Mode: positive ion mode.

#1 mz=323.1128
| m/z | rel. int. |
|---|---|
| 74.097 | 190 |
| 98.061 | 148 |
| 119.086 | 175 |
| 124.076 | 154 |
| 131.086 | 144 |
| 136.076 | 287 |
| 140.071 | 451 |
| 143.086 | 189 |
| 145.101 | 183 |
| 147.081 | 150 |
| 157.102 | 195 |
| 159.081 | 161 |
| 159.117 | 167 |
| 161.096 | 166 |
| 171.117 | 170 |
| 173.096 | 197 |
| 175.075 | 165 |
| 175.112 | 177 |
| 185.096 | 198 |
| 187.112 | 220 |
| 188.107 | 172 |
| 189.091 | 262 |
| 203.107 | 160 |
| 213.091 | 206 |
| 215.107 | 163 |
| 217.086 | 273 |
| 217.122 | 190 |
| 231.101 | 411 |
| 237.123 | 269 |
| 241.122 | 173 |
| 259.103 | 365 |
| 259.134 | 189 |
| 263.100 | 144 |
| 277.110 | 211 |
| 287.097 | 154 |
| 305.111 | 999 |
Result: Mass differences fit C6H8O6 to 147.081. Small ions: 173.096 C12H13O+, 159.117 C12H15+, 157.102 C12H13+, 145.101 C11H13+, 143.086 C11H11+, 140.071 C7H10NO2+, 136.076 C8H10NO+, 131.086 C10H11+, 124.076 C7H10NO+, 119.086 C9H11+, 98.061 C5H8NO+. Possible markers: 136.076 (tyrosine immonium). Retention time: 3.6 min.

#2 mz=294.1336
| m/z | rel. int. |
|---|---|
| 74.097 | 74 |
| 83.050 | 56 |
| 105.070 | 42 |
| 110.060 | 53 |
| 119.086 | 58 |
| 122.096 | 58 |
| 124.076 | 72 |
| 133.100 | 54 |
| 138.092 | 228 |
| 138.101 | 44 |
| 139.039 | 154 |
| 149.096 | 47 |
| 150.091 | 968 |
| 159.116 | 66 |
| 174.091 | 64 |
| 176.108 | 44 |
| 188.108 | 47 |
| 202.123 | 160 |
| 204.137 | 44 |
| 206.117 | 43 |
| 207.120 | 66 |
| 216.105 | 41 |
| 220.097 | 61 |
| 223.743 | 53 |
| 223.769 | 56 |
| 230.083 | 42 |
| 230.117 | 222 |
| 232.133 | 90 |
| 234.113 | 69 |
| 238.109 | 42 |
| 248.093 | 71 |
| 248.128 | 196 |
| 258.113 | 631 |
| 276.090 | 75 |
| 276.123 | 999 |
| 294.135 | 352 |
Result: Ion C15H20NO5+, likely [M+H]+ of C15H19NO5; structure open. (p = 0.81). Retention time: 3.6 min.
Assigned peaks: 74.097 C4H12N+ | 83.050 C5H7O+ | 105.070 C8H9+ | 110.060 C6H8NO+ | 119.086 C9H11+ | 122.096 C8H12N+ | 124.076 C7H10NO+ | 138.092 C8H12NO+ | 139.039 C7H7O3+ | 149.096 C10H13O+ | 150.091 C9H12NO+ | 159.116 C12H15+ | 176.108 C11H14NO+ | 188.108 C12H14NO+ | 202.123 C13H16NO+ | 206.117 C12H16NO2+ | 220.097 C12H14NO3+ | 232.133 C14H18NO2+ | 234.113 C13H16NO3+ | 238.109 C12H16NO4+ | 248.093 C13H14NO4+ | 248.128 C14H18NO3+ | 258.113 C15H16NO3+ | 294.135 C15H20NO5+ (precursor)

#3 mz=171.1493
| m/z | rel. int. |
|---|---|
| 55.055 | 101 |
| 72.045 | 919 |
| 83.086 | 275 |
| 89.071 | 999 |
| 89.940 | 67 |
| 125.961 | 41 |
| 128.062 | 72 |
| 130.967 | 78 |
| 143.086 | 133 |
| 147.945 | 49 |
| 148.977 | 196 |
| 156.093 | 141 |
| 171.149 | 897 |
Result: [M+H]+ of C9H18N2O; best candidate, uncertain: 3-Cyclohexyl-1,1-dimethylurea, CN(C)C(=O)NC1CCCCC1. (p = 0.55). Retention time: 3.6 min.
Possible structures for C9H18N2O [M+H]+ (probability): 3-Cyclohexyl-1,1-dimethylurea, CN(C)C(=O)NC1CCCCC1: 0.55 | not listed: 0.45
Assigned peaks: 55.055 C4H7+ | 72.045 C3H6NO+ | 83.086 C6H11+ | 89.071 C3H9N2O+ | 171.149 C9H19N2O+ (precursor)

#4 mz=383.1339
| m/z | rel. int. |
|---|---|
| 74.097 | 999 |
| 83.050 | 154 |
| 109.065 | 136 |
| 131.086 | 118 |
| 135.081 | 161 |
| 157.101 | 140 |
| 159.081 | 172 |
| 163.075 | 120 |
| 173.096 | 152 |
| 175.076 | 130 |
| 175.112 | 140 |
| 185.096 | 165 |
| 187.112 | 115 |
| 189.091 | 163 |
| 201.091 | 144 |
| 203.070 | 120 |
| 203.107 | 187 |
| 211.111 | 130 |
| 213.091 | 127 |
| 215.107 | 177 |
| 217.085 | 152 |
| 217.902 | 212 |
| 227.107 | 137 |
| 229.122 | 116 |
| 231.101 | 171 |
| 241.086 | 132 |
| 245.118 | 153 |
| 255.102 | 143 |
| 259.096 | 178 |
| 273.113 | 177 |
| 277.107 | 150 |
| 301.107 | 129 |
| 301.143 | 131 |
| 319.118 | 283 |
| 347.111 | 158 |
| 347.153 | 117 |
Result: Ion C18H23O9+, likely [M+H]+ of C18H22O9; structure open. (p = 0.89). Retention time: 3.6 min.
Assigned peaks: 83.050 C5H7O+ | 109.065 C7H9O+ | 131.086 C10H11+ | 135.081 C9H11O+ | 157.101 C12H13+ | 159.081 C11H11O+ | 163.075 C10H11O2+ | 173.096 C12H13O+ | 175.076 C11H11O2+ | 175.112 C12H15O+ | 185.096 C13H13O+ | 187.112 C13H15O+ | 189.091 C12H13O2+ | 201.091 C13H13O2+ | 203.070 C12H11O3+ | 203.107 C13H15O2+ | 211.111 C15H15O+ | 213.091 C14H13O2+ | 215.107 C14H15O2+ | 227.107 C15H15O2+ | 229.122 C15H17O2+ | 231.101 C14H15O3+ | 241.086 C15H13O3+ | 245.118 C15H17O3+ | 255.102 C16H15O3+ | 273.113 C16H17O4+ | 301.107 C17H17O5+ | 319.118 C17H19O6+

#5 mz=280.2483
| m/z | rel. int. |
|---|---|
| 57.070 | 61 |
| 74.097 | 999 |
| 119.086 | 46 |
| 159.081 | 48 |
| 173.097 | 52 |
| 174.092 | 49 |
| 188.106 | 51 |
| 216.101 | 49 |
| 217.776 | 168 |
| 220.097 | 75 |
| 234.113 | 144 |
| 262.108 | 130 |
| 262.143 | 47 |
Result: Small ions: 74.097 C4H12N+, 57.070 C4H9+. Retention time: 3.6 min.

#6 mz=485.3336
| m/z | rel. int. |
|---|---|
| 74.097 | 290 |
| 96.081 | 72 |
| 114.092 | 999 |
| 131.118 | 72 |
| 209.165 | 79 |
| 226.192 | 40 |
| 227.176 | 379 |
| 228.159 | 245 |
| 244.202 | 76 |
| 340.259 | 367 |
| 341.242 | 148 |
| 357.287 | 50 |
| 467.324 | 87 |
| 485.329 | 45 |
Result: Ion C24H45N4O6+, likely [M+H]+ of C24H44N4O6; structure open. (p = 0.90). Retention time: 3.7 min.
Assigned peaks: 74.097 C4H12N+ | 96.081 C6H10N+ | 114.092 C6H12NO+ | 131.118 C6H15N2O+ | 209.165 C12H21N2O+ | 226.192 C12H24N3O+ | 227.176 C12H23N2O2+ | 228.159 C12H22NO3+ | 244.202 C12H26N3O2+ | 357.287 C18H37N4O3+ | 467.324 C24H43N4O5+ | 485.329 C24H45N4O6+ (precursor)

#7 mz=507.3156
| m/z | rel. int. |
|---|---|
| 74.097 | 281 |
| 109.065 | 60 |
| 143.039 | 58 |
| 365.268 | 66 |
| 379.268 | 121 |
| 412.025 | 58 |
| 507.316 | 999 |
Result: Ion C24H44N4NaO6+, likely [M+Na]+ of C24H44N4O6; structure open. This ion alone may not settle the call. (p = 0.85). Retention time: 3.7 min.
Assigned peaks: 74.097 C4H12N+ | 109.065 C7H9O+ | 379.268 C18H36N4NaO3+ | 507.316 C24H44N4NaO6+ (precursor)

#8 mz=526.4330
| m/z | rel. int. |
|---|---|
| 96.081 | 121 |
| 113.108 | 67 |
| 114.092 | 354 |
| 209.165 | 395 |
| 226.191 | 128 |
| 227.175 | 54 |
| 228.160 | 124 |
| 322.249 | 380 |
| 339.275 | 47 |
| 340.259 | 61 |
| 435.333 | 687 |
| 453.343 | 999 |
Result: Small ions: 114.092 C6H12NO+, 113.108 C6H13N2+, 96.081 C6H10N+. Retention time: 3.8 min.

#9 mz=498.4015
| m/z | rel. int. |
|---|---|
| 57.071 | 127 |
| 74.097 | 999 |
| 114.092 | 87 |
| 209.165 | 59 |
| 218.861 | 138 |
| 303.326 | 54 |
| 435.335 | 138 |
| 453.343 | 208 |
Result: Small ions: 114.092 C6H12NO+, 74.097 C4H12N+. Retention time: 3.8 min.

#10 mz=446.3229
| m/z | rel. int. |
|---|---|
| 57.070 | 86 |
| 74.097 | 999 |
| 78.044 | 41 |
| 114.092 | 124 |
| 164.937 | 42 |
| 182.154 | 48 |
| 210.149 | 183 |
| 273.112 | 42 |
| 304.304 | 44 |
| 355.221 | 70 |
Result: Ion C22H44N3O6+, likely [M+NH4]+ of C22H40N2O6; structure open. This scan alone may not settle the call. (p = 0.88). Retention time: 3.9 min.
Possible structures for C22H40N2O6 [M+NH4]+ (probability): CC(C)(C)OC(=O)CCCCC(=O)NCCCCCC(=O)NCCCCCC(=O)O (in silico): 0.12 | not listed: 0.88
Assigned peaks: 57.070 C4H9+ | 74.097 C4H12N+ | 114.092 C6H12NO+ | 182.154 C11H20NO+ | 210.149 C12H20NO2+

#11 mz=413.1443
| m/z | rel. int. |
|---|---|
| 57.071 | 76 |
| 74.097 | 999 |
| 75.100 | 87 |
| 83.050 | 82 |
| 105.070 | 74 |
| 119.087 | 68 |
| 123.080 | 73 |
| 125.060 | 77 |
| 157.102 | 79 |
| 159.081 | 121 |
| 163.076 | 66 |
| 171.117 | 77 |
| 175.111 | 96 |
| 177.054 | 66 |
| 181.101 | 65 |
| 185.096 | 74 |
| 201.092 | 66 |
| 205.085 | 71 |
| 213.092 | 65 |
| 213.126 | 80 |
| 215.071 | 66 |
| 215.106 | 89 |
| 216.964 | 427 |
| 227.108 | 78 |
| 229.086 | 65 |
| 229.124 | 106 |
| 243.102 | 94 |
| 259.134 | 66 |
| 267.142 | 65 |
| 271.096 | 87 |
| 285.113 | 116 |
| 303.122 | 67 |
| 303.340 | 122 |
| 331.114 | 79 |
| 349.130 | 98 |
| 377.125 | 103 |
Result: Best ion formula, uncertain: C19H25O10+. Some main peaks are unassigned, so the spectrum may be mixed. Retention time: 3.9 min.

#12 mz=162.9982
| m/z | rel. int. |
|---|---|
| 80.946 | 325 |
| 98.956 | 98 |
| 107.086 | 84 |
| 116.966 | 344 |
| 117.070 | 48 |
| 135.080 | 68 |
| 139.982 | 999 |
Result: Likely inorganic or metal-containing ion. This scan alone may not settle the call. (p = 0.78). Retention time: 3.9 min.

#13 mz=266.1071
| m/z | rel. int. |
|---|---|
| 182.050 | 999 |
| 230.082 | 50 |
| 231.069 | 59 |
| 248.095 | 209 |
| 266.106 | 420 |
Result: Ion C11H16N5OS+, likely [M+H]+ of C11H15N5OS; structure open. This scan alone may not settle the call. (p = 0.82). Retention time: 3.9 min.
Possible structures for C11H15N5OS [M+H]+ (probability): CSc1nc(NCC=C(C)CO)c2[nH]cnc2n1: 0.42 | not listed: 0.58
Assigned peaks: 182.050 C6H8N5S+ | 266.106 C11H16N5OS+ (precursor)

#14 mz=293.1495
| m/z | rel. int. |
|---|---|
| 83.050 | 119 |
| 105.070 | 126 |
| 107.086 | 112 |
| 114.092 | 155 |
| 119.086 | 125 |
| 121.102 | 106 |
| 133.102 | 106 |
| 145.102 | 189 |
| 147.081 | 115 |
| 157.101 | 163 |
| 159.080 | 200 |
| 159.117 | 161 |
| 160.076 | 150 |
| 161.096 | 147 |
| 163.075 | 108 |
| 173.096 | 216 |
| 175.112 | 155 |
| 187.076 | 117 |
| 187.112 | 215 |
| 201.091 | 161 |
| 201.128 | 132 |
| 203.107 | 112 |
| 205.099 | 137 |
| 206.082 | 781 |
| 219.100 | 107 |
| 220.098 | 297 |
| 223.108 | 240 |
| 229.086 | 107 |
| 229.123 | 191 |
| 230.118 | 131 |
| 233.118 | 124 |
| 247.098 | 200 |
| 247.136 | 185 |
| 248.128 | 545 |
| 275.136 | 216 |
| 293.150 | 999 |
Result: Ion C15H21N2O4+, likely [M+H]+ of C15H20N2O4; structure open. This scan alone may not settle the call. (p = 0.77). Retention time: 3.9 min.
Assigned peaks: 83.050 C5H7O+ | 105.070 C8H9+ | 107.086 C8H11+ | 114.092 C6H12NO+ | 119.086 C9H11+ | 121.102 C9H13+ | 133.102 C10H13+ | 145.102 C11H13+ | 147.081 C10H11O+ | 157.101 C12H13+ | 159.117 C12H15+ | 160.076 C10H10NO+ | 161.096 C11H13O+ | 163.075 C10H11O2+ | 173.096 C12H13O+ | 175.112 C12H15O+ | 187.076 C12H11O2+ | 187.112 C13H15O+ | 201.091 C13H13O2+ | 201.128 C14H17O+ | 203.107 C13H15O2+ | 206.082 C11H12NO3+ | 220.098 C12H14NO3+ | 223.108 C11H15N2O3+ | 229.086 C14H13O3+ | 230.118 C14H16NO2+ | 233.118 C14H17O3+ | 247.098 C14H15O4+ | 293.150 C15H21N2O4+ (precursor)

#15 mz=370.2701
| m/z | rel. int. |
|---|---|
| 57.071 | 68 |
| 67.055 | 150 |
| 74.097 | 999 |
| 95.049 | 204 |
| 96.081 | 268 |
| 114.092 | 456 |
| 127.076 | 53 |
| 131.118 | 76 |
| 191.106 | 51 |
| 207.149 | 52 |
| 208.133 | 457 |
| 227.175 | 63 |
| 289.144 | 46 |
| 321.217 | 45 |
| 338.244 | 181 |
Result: Ion C19H36N3O4+, likely [M+H]+ of C19H35N3O4; structure open. (p = 0.89). Retention time: 4.0 min.
Assigned peaks: 57.071 C4H9+ | 67.055 C5H7+ | 74.097 C4H12N+ | 95.049 C6H7O+ | 96.081 C6H10N+ | 114.092 C6H12NO+ | 127.076 C7H11O2+ | 131.118 C6H15N2O+ | 208.133 C12H18NO2+ | 227.175 C12H23N2O2+ | 321.217 C18H29N2O3+

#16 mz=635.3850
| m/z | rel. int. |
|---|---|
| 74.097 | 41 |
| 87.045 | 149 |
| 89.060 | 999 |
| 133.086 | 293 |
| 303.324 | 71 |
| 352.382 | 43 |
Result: [M+H]+ of C28H58O15, probably HO-PEG14-OH, OCCOCCOCCOCCOCCOCCOCCOCCOCCOCCOCCOCCOCCOCCO. (p = 0.80). Retention time: 4.1 min.
Possible structures for C28H58O15 [M+H]+ (probability): HO-PEG14-OH, OCCOCCOCCOCCOCCOCCOCCOCCOCCOCCOCCOCCOCCOCCO: 0.80 | not listed: 0.20
Assigned peaks: 87.045 C4H7O2+ | 89.060 C4H9O2+ (*CCOCCO) | 133.086 C6H13O3+ (*CCOCCOCCO)

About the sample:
Source given for the study: environmental samples
MS platform: Q Exactive HF
Preparation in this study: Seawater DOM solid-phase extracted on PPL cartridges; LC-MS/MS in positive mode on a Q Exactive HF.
Setting: incubation experiment E2
Method: LC-MS/MS positive mode, Q Exactive HF
Extract: PPL solid-phase extraction
Material: seawater dissolved organic matter
Data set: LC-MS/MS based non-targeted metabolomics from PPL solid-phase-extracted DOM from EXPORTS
